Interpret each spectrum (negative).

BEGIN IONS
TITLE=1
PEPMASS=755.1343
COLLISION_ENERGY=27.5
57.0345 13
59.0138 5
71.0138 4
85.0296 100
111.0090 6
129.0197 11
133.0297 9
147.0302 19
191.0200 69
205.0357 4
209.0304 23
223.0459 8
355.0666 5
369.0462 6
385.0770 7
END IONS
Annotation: By mass alone: 147.0302 C5H7O5-, 129.0197 C5H5O4-, 111.0090 C5H3O3-, 85.0296 C4H5O2-, 57.0345 C3H5O-.

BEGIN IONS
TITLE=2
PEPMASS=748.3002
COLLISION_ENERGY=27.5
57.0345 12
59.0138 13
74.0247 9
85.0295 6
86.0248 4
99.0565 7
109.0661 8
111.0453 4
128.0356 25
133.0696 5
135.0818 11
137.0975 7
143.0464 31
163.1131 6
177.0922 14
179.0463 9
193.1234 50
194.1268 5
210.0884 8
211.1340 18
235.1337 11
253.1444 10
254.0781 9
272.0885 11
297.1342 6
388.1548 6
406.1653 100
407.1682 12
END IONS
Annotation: By mass alone: 163.1131 C11H15O-, 143.0464 C5H7N2O3-, 137.0975 C9H13O-, 135.0818 C9H11O-, 128.0356 C5H6NO3-, 109.0661 C7H9O-, 99.0565 C4H7N2O-, 85.0295 C4H5O2-, 74.0247 C2H4NO2-, 59.0138 C2H3O2-, 57.0345 C3H5O-.

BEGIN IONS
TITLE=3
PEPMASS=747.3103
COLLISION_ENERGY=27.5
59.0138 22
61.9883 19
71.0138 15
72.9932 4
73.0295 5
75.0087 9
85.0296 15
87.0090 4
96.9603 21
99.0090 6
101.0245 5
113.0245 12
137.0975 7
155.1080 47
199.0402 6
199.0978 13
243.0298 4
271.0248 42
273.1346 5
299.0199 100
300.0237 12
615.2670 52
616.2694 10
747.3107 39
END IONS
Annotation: By mass alone: 155.1080 C9H15O2-, 137.0975 C9H13O-, 113.0245 C5H5O3-, 99.0090 C4H3O3-, 85.0296 C4H5O2-, 75.0087 C2H3O3-, 73.0295 C3H5O2-, 71.0138 C3H3O2-, 59.0138 C2H3O2-.

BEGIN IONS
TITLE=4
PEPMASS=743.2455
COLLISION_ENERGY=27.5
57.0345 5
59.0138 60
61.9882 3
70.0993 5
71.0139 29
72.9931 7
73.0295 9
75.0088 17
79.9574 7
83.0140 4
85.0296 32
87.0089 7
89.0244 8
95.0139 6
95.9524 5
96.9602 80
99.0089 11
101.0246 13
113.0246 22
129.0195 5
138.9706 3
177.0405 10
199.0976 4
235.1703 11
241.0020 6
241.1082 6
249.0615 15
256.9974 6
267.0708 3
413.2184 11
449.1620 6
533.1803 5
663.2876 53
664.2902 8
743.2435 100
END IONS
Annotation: By mass alone: 129.0195 C5H5O4-, 113.0246 C5H5O3-, 101.0246 C4H5O3-, 99.0089 C4H3O3-, 95.0139 C5H3O2-, 89.0244 C3H5O3-, 87.0089 C3H3O3-, 85.0296 C4H5O2-, 75.0088 C2H3O3-, 73.0295 C3H5O2-, 72.9931 C2HO3-, 71.0139 C3H3O2-, 59.0138 C2H3O2-, 57.0345 C3H5O-. Commonly read as 113.0246 (hexuronic acid or hexose fragment), though other structures fit.

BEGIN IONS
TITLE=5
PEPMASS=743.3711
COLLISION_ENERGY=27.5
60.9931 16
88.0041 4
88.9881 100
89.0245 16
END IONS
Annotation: Ranked ion formulas (unconfirmed): C34H55N4O14- 0.11. By mass alone: 89.0245 C3H5O3-. Commonly read as 89.0245 (lactate), though other structures fit.

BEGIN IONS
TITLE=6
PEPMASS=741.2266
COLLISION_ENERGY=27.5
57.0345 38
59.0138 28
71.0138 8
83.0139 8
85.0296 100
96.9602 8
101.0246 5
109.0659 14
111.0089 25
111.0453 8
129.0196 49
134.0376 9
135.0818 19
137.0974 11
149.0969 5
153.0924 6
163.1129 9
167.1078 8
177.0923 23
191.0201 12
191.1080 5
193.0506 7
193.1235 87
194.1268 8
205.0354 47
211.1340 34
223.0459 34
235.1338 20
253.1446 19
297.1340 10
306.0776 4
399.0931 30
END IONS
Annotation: By mass alone: 163.1129 C11H15O-, 153.0924 C9H13O2-, 137.0974 C9H13O-, 135.0818 C9H11O-, 129.0196 C5H5O4-, 111.0453 C6H7O2-, 111.0089 C5H3O3-, 109.0659 C7H9O-, 101.0246 C4H5O3-, 85.0296 C4H5O2-, 83.0139 C4H3O2-, 71.0138 C3H3O2-, 59.0138 C2H3O2-, 57.0345 C3H5O-.

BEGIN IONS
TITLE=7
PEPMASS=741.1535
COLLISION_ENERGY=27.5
57.0345 14 C3H5O-
59.0138 7 C2H3O2-
71.0138 6 C3H3O2-
85.0296 100 C4H5O2-
111.0089 5 C5H3O3-
129.0196 9 C5H5O4-
147.0302 13 C5H7O5-
191.0199 66 C6H7O7-
209.0303 87 C6H9O8-
355.0670 23 C15H15O10-
385.0777 12 C16H17O11-
END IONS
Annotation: Tentative composition C31H33O21-.

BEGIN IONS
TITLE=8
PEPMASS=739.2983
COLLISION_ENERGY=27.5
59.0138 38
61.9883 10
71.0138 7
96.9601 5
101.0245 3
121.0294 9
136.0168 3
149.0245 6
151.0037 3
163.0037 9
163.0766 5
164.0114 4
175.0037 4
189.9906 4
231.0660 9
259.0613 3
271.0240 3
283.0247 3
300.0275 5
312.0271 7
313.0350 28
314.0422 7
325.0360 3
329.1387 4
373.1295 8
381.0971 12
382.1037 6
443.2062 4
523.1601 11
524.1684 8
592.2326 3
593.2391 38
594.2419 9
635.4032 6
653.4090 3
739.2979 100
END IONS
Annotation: By mass alone: 101.0245 C4H5O3-, 71.0138 C3H3O2-, 59.0138 C2H3O2-.

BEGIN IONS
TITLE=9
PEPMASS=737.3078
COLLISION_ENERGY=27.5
59.0138 10 C2H3O2-
61.9883 18
71.0139 11 C3H3O2-
73.0295 3 C3H5O2-
78.9859 7 CH3O2S-
79.9574 12
80.9652 75 HO3S-
85.0295 4 C4H5O2-
87.0089 4 C3H3O3-
94.9810 18 CH3O3S-
96.9601 4 HO4S-
101.0245 5 C4H5O3-
106.9809 4 C2H3O3S-
125.0248 4 C6H5O3-
134.9759 7 C3H3O4S-
148.9913 7 C4H5O4S-
152.9864 7 C3H5O5S-
164.9863 17 C4H5O5S-
183.1391 9 C11H19O2-
225.0073 29 C6H9O7S-
509.1715 4 C21H33O12S-
737.3069 100 C33H53O16S- precursor
END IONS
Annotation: Tentative composition C33H53O16S-.

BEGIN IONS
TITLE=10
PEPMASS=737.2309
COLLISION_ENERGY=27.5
59.0137 16 C2H3O2-
142.0664 11
151.0039 8
157.1235 10 C9H17O2-
178.9985 5
185.1183 9 C10H17O3-
186.0561 6
203.1289 74 C10H19O4-
204.0666 9
204.1320 5
243.0303 4 C13H7O5-
245.1392 50 C12H21O5-
246.0768 7
255.0297 15
271.0247 27
300.0275 60 C15H8O7-•
301.0350 45 C15H9O7-
447.0931 100 C21H19O11-
448.0960 10
END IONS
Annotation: C34H41O18-; most likely C34H42O18 as [M-H]-. No structure assigned.

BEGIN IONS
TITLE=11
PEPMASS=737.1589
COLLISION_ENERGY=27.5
57.0345 18 C3H5O-
71.0138 7 C3H3O2-
83.0139 9 C4H3O2-
85.0296 100 C4H5O2-
96.9601 4
101.0244 5 C4H5O3-
111.0089 26 C5H3O3-
129.0196 50 C5H5O4-
134.0377 9
191.0198 10 C6H7O7-
193.0507 6 C10H9O4-
205.0353 51 C7H9O7-
223.0459 31 C7H11O8-
399.0932 29 C17H19O11-
END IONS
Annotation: C32H33O20-; most likely C32H34O20 as [M-H]-. No structure assigned.

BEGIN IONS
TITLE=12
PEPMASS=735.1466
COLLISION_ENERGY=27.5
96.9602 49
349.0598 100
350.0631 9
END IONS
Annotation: Ranked ion formulas (unconfirmed): C29H36ClN2O16S- 0.12.

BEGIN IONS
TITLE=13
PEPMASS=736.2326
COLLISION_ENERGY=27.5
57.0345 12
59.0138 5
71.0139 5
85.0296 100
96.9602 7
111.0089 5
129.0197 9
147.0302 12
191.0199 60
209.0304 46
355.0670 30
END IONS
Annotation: Ranked ion formulas (unconfirmed): C27H46NO20S- 0.09. By mass alone: 147.0302 C5H7O5-, 129.0197 C5H5O4-, 85.0296 C4H5O2-, 57.0345 C3H5O-.

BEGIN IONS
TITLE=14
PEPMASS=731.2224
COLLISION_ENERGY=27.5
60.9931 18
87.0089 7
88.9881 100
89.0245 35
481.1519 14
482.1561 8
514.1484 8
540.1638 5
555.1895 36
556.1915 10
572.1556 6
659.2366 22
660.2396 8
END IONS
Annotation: By mass alone: 89.0245 C3H5O3-, 87.0089 C3H3O3-. Commonly read as 89.0245 (lactate), though other structures fit.

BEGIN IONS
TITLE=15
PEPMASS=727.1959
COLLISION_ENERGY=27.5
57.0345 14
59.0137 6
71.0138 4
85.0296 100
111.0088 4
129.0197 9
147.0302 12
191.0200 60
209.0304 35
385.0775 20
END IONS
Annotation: By mass alone: 147.0302 C5H7O5-, 129.0197 C5H5O4-, 85.0296 C4H5O2-, 59.0137 C2H3O2-, 57.0345 C3H5O-.

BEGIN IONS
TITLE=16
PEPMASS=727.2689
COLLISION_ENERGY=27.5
57.0345 4 C3H5O-
59.0138 13 C2H3O2-
71.0139 18 C3H3O2-
72.9932 5 C2HO3-
73.0293 2 C3H5O2-
75.0088 14 C2H3O3-
85.0296 19 C4H5O2-
87.0088 8 C3H3O3-
89.0246 5 C3H5O3-
95.0139 5 C5H3O2-
96.9602 10
99.0089 10 C4H3O3-
101.0246 2 C4H5O3-
103.0038 2 C3H3O4-
111.0815 2 C7H11O-
113.0246 23 C5H5O3-
115.0039 2 C4H3O4-
117.0193 2 C4H5O4-
120.0125 2
129.0194 2 C5H5O4-
165.1286 17 C11H17O-
167.0350 2 C8H7O4-
183.1391 42 C11H19O2-
184.1427 3
191.0200 2 C6H7O7-
227.1292 4 C12H19O4-
249.0616 7 C9H13O8-
267.0719 13 C9H15O9-
415.1987 4 C20H31O9-
551.2341 4 C24H39O14-
683.2586 2
727.2674 100 C30H47O20- precursor
END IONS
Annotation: C30H47O20-; most likely C30H48O20 as [M-H]-. No structure assigned.

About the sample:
Source given for the study: Pithecellobium dulce
Acquired on: Q Exactive
Title: Reference metabolome of Pithecellobium dulce, several tissues, redundant spectra removed
